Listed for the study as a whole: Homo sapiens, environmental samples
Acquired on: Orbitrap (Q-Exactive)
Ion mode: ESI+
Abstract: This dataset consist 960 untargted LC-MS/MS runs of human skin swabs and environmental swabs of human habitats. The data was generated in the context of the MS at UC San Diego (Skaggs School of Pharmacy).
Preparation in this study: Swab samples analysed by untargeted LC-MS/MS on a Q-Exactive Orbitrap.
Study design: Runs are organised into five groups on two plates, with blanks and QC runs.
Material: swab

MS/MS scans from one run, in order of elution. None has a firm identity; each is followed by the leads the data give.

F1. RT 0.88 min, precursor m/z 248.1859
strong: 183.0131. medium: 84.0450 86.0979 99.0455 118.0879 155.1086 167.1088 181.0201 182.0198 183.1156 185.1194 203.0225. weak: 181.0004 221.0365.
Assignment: Tentative composition C12H26NO4+. This scan alone may not settle the call. Much of the strong signal is not assigned to this ion.

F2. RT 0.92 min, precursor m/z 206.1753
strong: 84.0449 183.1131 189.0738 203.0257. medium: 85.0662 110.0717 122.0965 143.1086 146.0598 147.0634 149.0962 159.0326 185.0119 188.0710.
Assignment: Tentative composition C10H24NO3+. This scan alone may not settle the call. Much of the strong signal is not assigned to this ion.

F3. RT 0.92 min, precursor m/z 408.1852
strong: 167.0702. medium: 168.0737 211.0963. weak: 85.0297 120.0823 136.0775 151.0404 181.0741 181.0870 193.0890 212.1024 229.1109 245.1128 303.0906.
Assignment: Tentatively COc1cc(CC(O)CO)cc(OC)c1OC1OC(CO)C(O)C(O)C1O or a related isomer (C17H26O10, [M+NH4]+).
Peak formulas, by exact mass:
211.0963: C11H15O4+
167.0702: C9H11O3+
Ranked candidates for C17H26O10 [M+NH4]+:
COc1cc(CC(O)CO)cc(OC)c1OC1OC(CO)C(O)C(O)C1O (0.51)
Todatriol glucoside, COc1cc(CC(O)COC2OC(CO)C(O)C(O)C2O)cc(O)c1OC (0.10)
COc1cc(CC(O)COC2OC(CO)C(O)C(O)C2O)cc(OC)c1O (0.06)
none of these (0.33)

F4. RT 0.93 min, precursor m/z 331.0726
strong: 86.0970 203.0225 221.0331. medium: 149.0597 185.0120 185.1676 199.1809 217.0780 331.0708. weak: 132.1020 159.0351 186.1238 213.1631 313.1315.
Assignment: Small ions: 86.0970 C5H12N+. Commonly read as 86.0970 (leucine or isoleucine immonium), though other structures fit.

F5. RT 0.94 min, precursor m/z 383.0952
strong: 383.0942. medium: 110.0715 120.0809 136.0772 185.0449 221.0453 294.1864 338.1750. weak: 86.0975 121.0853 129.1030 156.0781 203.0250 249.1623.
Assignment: Small ions: 129.1030 C6H13N2O+, 120.0809 C8H10N+. Commonly read as 120.0809 (phenylalanine immonium), though other structures fit.

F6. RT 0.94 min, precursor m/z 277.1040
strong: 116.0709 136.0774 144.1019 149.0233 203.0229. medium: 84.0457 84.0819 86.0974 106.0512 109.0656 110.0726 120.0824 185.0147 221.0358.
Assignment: Small ions: 116.0709 C5H10NO2+, 109.0656 C7H9O+.

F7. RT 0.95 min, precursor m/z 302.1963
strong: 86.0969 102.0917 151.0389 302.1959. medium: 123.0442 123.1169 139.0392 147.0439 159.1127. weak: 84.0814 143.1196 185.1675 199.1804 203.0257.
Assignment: Tentatively CC1(C)CC(OC(=O)CCC(=O)O)CC(C)(C)N1CCO (C15H27NO5, [M+H]+).
Peak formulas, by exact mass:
302.1959: precursor
151.0389: C8H7O3+
147.0439: C9H7O2+
139.0392: C7H7O3+
123.1169: C9H15+
123.0442: C7H7O2+
102.0917: C5H12NO+
86.0969: C5H12N+
84.0814: C5H10N+
Ranked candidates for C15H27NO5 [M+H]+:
CC1(C)CC(OC(=O)CCC(=O)O)CC(C)(C)N1CCO (0.68)
none of these (0.32)

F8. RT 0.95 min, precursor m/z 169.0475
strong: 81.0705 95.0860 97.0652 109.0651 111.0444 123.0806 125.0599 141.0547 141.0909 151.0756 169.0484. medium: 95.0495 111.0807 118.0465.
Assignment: Tentative composition C6H10NaO4+. This scan alone may not settle the call. Much of the strong signal is not assigned to this ion.

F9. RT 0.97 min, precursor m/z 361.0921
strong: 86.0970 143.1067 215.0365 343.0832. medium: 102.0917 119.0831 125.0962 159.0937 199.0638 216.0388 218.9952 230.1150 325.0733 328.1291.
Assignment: Mass differences fit H2O to 343.0832. Small ions: 143.1067 C8H15O2+, 102.0917 C5H12NO+, 86.0970 C5H12N+. Commonly read as 86.0970 (leucine or isoleucine immonium), though other structures fit.

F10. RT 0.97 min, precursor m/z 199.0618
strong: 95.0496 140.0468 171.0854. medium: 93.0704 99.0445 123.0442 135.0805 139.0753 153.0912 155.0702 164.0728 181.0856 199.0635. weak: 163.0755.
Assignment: Small ions: 135.0805 C9H11O+, 123.0442 C7H7O2+, 99.0445 C5H7O2+, 95.0496 C6H7O+, 93.0704 C7H9+.

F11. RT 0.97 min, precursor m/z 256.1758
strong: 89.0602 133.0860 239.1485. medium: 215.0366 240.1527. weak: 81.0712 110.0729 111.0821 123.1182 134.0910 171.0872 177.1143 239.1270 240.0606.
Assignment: Tentatively pentaethylene glycol, OCCOCCOCCOCCOCCO (C10H22O6, [M+NH4]+).
Peak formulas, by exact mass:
239.1485: C10H23O6+
133.0860: C6H13O3+
89.0602: C4H9O2+
Ranked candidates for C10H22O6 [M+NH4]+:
pentaethylene glycol, OCCOCCOCCOCCOCCO (0.53)
none of these (0.47)

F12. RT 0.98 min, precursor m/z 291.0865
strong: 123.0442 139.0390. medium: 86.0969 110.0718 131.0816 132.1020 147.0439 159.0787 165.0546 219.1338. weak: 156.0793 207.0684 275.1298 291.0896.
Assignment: Small ions: 132.1020 C6H14NO2+, 131.0816 C5H11N2O2+, 123.0442 C7H7O2+, 86.0969 C5H12N+. Commonly read as 86.0969 (leucine or isoleucine immonium), though other structures fit.

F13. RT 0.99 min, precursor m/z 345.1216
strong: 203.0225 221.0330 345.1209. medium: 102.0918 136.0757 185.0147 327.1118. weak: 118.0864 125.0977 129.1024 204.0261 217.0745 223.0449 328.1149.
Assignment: Mass differences fit H2O to 327.1118. Small ions: 129.1024 C6H13N2O+, 118.0864 C5H12NO2+, 102.0918 C5H12NO+. Candidate ion formulas, none certain: C14H22N2O6P+ (score 0.49, explains 85%).

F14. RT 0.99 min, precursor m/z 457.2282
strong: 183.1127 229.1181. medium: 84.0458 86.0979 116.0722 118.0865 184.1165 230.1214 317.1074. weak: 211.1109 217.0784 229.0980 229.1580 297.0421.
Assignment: Tentative composition C20H33N4O8+.
Peak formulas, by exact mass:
229.1580: C16H21O+
229.1181: C10H17N2O4+
229.0980: C13H13N2O2+
211.1109: C15H15O+
183.1127: C9H15N2O2+
118.0865: C5H12NO2+

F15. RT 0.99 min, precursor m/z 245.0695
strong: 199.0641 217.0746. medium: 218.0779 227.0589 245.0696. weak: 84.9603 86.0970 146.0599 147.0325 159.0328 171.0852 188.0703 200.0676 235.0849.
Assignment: Likely metal adduct ion.

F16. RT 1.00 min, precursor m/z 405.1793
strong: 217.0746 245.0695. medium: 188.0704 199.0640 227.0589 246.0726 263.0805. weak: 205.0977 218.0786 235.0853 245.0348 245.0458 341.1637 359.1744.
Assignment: Candidate ion formulas, none certain: C16H29N4O6S+ (score 0.10, explains 95%).

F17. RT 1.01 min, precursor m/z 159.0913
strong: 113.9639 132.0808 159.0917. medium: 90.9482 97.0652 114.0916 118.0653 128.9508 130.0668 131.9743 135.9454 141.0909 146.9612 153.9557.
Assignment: C10H11N2+; most likely C10H10N2 as [M+H]+. No structure assigned. Much of the strong signal is not assigned to this ion.

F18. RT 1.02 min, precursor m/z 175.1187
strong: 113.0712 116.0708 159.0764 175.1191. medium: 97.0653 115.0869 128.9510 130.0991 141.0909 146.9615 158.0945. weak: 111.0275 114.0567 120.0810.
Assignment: Tentative composition C6H15N4O2+. This scan alone may not settle the call.

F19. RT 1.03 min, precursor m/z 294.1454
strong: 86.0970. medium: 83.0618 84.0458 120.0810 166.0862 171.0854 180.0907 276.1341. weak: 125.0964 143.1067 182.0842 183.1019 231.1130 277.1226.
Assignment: Tentatively Gln-Phe, NC(=O)CCC(N)C(=O)NC(Cc1ccccc1)C(=O)O or a related isomer (C14H19N3O4, [M+H]+).
Peak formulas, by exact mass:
276.1341: C14H18N3O3+
231.1130: C13H15N2O2+
183.1019: C10H15O3+
166.0862: C9H12NO2+
143.1067: C8H15O2+
120.0810: C8H10N+
86.0970: C5H12N+
Ranked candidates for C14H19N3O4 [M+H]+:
Gln-Phe, NC(=O)CCC(N)C(=O)NC(Cc1ccccc1)C(=O)O (0.38)
none of these (0.62)

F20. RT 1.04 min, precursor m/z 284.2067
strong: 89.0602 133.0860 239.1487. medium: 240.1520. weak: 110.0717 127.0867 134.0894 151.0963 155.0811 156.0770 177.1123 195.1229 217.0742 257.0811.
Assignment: Tentatively 3,6,9,12,15-Pentaoxaheptadecan-1-ol, CCOCCOCCOCCOCCOCCO (C12H26O6, [M+NH4]+).
Peak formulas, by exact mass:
239.1487: C10H23O6+
151.0963: C6H15O4+
133.0860: C6H13O3+
89.0602: C4H9O2+
Ranked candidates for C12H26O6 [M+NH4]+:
3,6,9,12,15-Pentaoxaheptadecan-1-ol, CCOCCOCCOCCOCCOCCO (0.53)
none of these (0.47)

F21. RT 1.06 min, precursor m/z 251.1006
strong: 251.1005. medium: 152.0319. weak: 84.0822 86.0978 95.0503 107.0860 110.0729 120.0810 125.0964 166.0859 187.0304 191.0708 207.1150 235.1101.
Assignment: C10H16N2NaO4+; most likely C10H16N2O4 as [M+Na]+. No structure assigned. This scan alone may not settle the call.
Peak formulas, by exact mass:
251.1005: precursor
166.0859: C9H12NO2+
152.0319: C5H7NNaO3+
120.0810: C8H10N+
107.0860: C8H11+
Ranked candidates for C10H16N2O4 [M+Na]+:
3-(3,6-dioxo-5-propan-2-ylpiperazin-2-yl)propanoic acid, CC(C)C1NC(=O)C(CCC(=O)O)NC1=O (0.23)
none of these (0.77)

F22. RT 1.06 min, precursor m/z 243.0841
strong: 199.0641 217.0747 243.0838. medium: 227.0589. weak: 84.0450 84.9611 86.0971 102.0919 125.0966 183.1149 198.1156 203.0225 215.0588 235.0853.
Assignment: Composition C9H16NaO6+; not identified further. Another ion of the same compound would help confirm this. Much of the strong signal is not assigned to this ion.

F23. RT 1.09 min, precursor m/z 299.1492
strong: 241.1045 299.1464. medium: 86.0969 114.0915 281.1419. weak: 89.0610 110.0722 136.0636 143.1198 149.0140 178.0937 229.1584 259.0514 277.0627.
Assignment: Small ions: 114.0915 C6H12NO+, 86.0969 C5H12N+. Commonly read as 86.0969 (leucine or isoleucine immonium), though other structures fit.

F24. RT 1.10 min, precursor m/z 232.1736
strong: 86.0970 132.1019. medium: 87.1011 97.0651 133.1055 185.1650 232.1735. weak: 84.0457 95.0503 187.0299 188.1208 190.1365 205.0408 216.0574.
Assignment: C11H23N2O3+; most likely C11H22N2O3 as [M+H]+. No structure assigned. The selected precursor is its M+1 isotope peak.

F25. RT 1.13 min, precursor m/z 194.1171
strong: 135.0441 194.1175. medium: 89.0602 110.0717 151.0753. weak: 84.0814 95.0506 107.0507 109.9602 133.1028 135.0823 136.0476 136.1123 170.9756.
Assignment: C11H16NO2+; most likely C11H15NO2 as [M+H]+. No structure assigned.
Peak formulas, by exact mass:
194.1175: precursor
151.0753: C9H11O2+
136.1123: C9H14N+
135.0441: C8H7O2+
84.0814: C5H10N+

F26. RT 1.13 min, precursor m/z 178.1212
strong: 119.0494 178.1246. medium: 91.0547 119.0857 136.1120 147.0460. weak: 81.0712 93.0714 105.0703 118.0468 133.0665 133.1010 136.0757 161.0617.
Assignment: Small ions: 136.1120 C9H14N+, 136.0757 C8H10NO+, 133.1010 C10H13+, 119.0857 C9H11+, 105.0703 C8H9+, 91.0547 C7H7+. Commonly read as 91.0547 (benzyl or tropylium), though other structures fit.

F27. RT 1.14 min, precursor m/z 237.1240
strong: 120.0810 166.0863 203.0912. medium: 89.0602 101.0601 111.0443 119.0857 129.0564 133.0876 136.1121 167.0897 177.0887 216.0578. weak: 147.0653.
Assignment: C12H17N2O3+; most likely C12H16N2O3 as [M+H]+. No structure assigned. This scan alone may not settle the call.
Peak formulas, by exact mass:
166.0863: C9H12NO2+
136.1121: C9H14N+
129.0564: C9H7N+•
120.0810: C8H10N+
119.0857: C9H11+
111.0443: C6H7O2+
101.0601: C5H9O2+
Ranked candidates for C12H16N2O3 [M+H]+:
2-[[2-(methylamino)acetyl]amino]-3-phenylpropanoic acid, CNCC(=O)NC(Cc1ccccc1)C(=O)O (in silico) (0.17)
beta-Ala-Phe, NCCC(=O)NC(Cc1ccccc1)C(=O)O (0.04)
none of these (0.79)

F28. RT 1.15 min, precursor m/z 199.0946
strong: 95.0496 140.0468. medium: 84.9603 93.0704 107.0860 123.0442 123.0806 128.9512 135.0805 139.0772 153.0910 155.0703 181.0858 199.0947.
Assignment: Tentative composition C8H16NaO4+. Another ion of the same compound would help confirm this.

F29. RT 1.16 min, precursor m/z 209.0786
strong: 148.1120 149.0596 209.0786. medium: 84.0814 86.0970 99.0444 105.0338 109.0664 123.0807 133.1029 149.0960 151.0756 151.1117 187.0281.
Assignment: Small ions: 99.0444 C5H7O2+.
